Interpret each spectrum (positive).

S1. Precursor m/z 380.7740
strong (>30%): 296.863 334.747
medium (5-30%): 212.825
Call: Likely inorganic or metal-containing ion. (p = 0.65). Elutes at 11.3 min. Energy setting: 35.

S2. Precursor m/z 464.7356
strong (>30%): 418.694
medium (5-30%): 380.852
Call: Likely inorganic or metal-containing ion. (p = 0.80). Elutes at 11.3 min. Energy setting: 35.

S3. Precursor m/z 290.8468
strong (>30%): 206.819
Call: Likely inorganic or metal-containing ion. This scan alone may not settle the call. (p = 0.78). Elutes at 11.3 min. Energy setting: 35.

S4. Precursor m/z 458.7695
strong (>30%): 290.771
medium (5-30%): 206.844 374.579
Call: Likely inorganic or metal-containing ion. This scan alone may not settle the call. (p = 0.78). Elutes at 11.3 min. Energy setting: 35.

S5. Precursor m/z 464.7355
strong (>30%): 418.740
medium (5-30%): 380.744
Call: Likely inorganic or metal-containing ion. This scan alone may not settle the call. (p = 0.78). Elutes at 11.4 min. Energy setting: 35.

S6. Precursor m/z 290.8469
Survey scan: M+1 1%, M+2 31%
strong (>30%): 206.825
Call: Likely inorganic or metal-containing ion. This scan alone may not settle the call. (p = 0.78). Elutes at 11.4 min. Energy setting: 35.

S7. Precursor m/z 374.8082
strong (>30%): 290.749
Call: Likely inorganic or metal-containing ion. This scan alone may not settle the call. (p = 0.78). Elutes at 11.4 min. Energy setting: 35.

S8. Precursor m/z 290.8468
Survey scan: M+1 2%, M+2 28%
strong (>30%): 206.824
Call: Likely inorganic or metal-containing ion. This scan alone may not settle the call. (p = 0.78). Elutes at 11.4 min. Energy setting: 35.

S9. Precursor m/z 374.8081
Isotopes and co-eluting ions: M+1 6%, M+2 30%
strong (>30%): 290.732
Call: Likely inorganic or metal-containing ion. This scan alone may not settle the call. (p = 0.78). Elutes at 11.4 min. Energy setting: 35.

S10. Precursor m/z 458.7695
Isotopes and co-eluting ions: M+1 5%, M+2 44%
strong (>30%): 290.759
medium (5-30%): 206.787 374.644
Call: Likely inorganic or metal-containing ion. (p = 0.80). Elutes at 11.4 min. Energy setting: 35.

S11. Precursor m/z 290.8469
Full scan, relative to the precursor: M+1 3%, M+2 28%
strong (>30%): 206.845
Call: Likely inorganic or metal-containing ion. This scan alone may not settle the call. (p = 0.78). Elutes at 11.4 min. Energy setting: 35.

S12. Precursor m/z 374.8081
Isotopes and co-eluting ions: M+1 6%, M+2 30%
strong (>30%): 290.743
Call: Likely inorganic or metal-containing ion. This scan alone may not settle the call. (p = 0.78). Elutes at 11.4 min. Energy setting: 35.

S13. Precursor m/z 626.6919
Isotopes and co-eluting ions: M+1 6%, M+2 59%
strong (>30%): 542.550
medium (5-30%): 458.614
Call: Likely inorganic or metal-containing ion. This scan alone may not settle the call. (p = 0.78). Elutes at 11.4 min. Energy setting: 35.

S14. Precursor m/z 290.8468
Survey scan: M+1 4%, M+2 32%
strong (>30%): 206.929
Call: Likely inorganic or metal-containing ion. This scan alone may not settle the call. (p = 0.78). Elutes at 11.4 min. Energy setting: 35.

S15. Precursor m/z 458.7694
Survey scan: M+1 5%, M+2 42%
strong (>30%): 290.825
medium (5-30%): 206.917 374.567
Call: Likely inorganic or metal-containing ion. This scan alone may not settle the call. (p = 0.78). Elutes at 11.4 min. Energy setting: 35.

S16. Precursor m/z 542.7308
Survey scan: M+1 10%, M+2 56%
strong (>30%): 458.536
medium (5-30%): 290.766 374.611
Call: Likely inorganic or metal-containing ion. This scan alone may not settle the call. (p = 0.78). Elutes at 11.4 min. Energy setting: 35.

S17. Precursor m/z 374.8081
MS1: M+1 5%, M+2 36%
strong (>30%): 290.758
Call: Likely inorganic or metal-containing ion. This scan alone may not settle the call. (p = 0.78). Elutes at 11.4 min. Energy setting: 35.

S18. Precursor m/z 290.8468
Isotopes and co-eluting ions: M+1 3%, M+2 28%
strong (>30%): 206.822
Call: Likely inorganic or metal-containing ion. This scan alone may not settle the call. (p = 0.78). Elutes at 11.5 min. Energy setting: 35.

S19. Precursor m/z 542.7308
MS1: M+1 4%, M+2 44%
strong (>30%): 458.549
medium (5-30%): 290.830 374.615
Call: Likely inorganic or metal-containing ion. This scan alone may not settle the call. (p = 0.78). Elutes at 11.5 min. Energy setting: 35.

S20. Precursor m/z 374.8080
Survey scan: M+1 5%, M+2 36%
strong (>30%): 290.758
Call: Likely inorganic or metal-containing ion. This scan alone may not settle the call. (p = 0.78). Elutes at 11.5 min. Energy setting: 35.

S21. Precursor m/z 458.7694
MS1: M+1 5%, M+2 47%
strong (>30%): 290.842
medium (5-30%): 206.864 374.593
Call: Likely inorganic or metal-containing ion. This scan alone may not settle the call. (p = 0.78). Elutes at 11.5 min. Energy setting: 35.

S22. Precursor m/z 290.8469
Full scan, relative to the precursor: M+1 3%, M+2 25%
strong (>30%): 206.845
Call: Likely inorganic or metal-containing ion. This scan alone may not settle the call. (p = 0.78). Elutes at 11.5 min. Energy setting: 35.

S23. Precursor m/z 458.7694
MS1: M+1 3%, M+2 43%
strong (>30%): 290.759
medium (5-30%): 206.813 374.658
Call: Likely inorganic or metal-containing ion. This scan alone may not settle the call. (p = 0.78). Elutes at 11.5 min. Energy setting: 35.

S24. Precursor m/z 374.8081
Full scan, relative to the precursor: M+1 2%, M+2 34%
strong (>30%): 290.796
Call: Likely inorganic or metal-containing ion. This scan alone may not settle the call. (p = 0.78). Elutes at 11.5 min. Energy setting: 35.

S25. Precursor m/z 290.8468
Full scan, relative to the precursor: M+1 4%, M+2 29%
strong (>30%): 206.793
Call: Likely inorganic or metal-containing ion. This scan alone may not settle the call. (p = 0.78). Elutes at 11.5 min. Energy setting: 35.

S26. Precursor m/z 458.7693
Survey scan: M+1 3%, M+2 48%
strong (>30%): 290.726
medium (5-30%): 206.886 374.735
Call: Likely inorganic or metal-containing ion. (p = 0.65). Elutes at 11.5 min. Energy setting: 35.

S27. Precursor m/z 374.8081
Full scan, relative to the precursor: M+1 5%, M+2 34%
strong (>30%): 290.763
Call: Likely inorganic or metal-containing ion. This scan alone may not settle the call. (p = 0.78). Elutes at 11.5 min. Energy setting: 35.

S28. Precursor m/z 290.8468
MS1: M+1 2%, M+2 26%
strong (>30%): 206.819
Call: Likely inorganic or metal-containing ion. This scan alone may not settle the call. (p = 0.78). Elutes at 11.5 min. Energy setting: 35.

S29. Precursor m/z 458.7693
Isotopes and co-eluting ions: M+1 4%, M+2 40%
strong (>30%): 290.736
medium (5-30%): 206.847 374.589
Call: Likely inorganic or metal-containing ion. This scan alone may not settle the call. (p = 0.78). Elutes at 11.5 min. Energy setting: 35.

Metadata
Listed for the study as a whole: Petroselinum crispum, blank sample
MS platform: LTQ-FT (Thermo Fisher Scientific)
Sample metadata: tissue: shoot; organism: Petroselinum crispum; cultivar: Paramount; treatment: cultivation shelf grown
Project: LC-MS analysis of parsley
Accession: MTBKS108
